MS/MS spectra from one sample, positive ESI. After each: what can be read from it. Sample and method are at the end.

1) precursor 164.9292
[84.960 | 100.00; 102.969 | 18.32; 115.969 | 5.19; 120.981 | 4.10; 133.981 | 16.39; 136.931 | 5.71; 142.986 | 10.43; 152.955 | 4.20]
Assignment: Reads as inorganic or metal-containing ion. Estimated probability 0.80. Retention 20 s.

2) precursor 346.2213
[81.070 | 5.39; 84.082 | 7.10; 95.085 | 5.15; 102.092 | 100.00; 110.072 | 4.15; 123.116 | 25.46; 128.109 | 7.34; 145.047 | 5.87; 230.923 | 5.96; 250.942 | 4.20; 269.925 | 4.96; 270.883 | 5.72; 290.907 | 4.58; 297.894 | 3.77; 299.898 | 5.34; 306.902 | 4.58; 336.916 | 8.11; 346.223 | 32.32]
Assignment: Best ion formula, uncertain: C17H32NO6+. This spectrum alone may not be enough to confirm it. Estimated probability 0.76. Retention 67 s.
Ranked candidates for C17H31NO6 [M+H]+: CC1(C)CC(O)CC(C)(C)N1CCOC(=O)CCC(=O)OCCO (in silico) (12%); COC(=O)CC(OCCN1C(C)(C)CC(O)CC1(C)C)C(=O)OC (4%); not listed (84%)
Fragment ions: 81.070: C6H9+; 84.082: C5H10N+; 95.085: C7H11+; 102.092: C5H12NO+; 346.223: C17H32NO6+ (precursor)

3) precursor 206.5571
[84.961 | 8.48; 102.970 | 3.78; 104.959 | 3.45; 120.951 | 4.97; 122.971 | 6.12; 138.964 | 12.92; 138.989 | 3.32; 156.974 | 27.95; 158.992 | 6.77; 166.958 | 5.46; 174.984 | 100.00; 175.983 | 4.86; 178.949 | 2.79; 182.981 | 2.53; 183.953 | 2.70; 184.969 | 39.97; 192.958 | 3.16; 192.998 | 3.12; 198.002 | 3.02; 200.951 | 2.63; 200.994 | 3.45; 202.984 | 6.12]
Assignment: Reads as inorganic or metal-containing ion. Estimated probability 0.80. Retention 86 s.

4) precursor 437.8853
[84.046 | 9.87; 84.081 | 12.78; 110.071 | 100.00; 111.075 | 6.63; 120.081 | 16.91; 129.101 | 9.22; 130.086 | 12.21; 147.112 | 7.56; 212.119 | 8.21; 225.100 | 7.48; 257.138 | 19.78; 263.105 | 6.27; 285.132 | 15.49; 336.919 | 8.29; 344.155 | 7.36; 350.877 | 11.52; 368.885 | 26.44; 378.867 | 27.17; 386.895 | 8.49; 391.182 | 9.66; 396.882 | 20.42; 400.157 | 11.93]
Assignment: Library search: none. No formula scored well. By mass alone: 147.112 C6H15N2O2+, 120.081 C8H10N+, 84.081 C5H10N+. Retention 141 s.

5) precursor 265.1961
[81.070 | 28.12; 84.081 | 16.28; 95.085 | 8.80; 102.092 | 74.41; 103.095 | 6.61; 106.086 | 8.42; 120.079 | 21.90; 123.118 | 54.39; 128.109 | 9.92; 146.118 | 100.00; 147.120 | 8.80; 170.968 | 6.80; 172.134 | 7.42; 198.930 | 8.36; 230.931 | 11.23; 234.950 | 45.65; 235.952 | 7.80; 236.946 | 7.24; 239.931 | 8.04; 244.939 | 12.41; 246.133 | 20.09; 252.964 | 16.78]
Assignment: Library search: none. No formula scored well. By mass alone: 106.086 C4H12NO2+, 81.070 C6H9+. Retention 148 s.

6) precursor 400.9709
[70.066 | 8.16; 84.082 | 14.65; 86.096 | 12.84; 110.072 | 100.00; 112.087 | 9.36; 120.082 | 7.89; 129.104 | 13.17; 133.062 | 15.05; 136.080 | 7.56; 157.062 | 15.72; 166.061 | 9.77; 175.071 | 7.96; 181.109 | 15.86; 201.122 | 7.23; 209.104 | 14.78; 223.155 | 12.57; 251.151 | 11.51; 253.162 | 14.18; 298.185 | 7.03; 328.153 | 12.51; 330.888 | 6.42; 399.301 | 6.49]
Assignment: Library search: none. No formula scored well. By mass alone: 120.082 C8H10N+, 86.096 C5H12N+, 70.066 C4H8N+. Retention 159 s.

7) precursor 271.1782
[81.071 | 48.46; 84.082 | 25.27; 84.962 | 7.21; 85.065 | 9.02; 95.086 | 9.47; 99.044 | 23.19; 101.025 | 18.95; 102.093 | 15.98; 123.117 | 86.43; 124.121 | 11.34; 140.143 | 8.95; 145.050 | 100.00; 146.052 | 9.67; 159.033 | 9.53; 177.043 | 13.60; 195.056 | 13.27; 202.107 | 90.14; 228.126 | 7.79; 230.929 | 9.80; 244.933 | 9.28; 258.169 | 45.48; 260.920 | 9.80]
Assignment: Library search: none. No formula scored well. By mass alone: 140.143 C9H18N+, 123.117 C9H15+, 95.086 C7H11+, 85.065 C5H9O+, 84.082 C5H10N+, 81.071 C6H9+. Retention 163 s.

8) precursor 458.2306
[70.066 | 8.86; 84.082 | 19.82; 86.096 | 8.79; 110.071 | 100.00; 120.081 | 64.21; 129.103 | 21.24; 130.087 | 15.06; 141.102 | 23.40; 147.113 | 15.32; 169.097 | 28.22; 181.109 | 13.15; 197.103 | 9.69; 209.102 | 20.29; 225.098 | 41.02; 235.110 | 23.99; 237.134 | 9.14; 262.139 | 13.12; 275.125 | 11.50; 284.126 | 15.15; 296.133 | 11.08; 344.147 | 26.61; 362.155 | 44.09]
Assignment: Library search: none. No formula scored well. By mass alone: 147.113 C6H15N2O2+, 129.103 C6H13N2O+, 120.081 C8H10N+, 86.096 C5H12N+, 70.066 C4H8N+. Retention 170 s.

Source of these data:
Species: Mus musculus
Acquired on: impact
Preparation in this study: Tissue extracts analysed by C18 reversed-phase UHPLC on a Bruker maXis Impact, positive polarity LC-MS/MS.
Material: vagina
Treatment: GBS colonization
Method: C18 RP-UHPLC positive maXis Impact
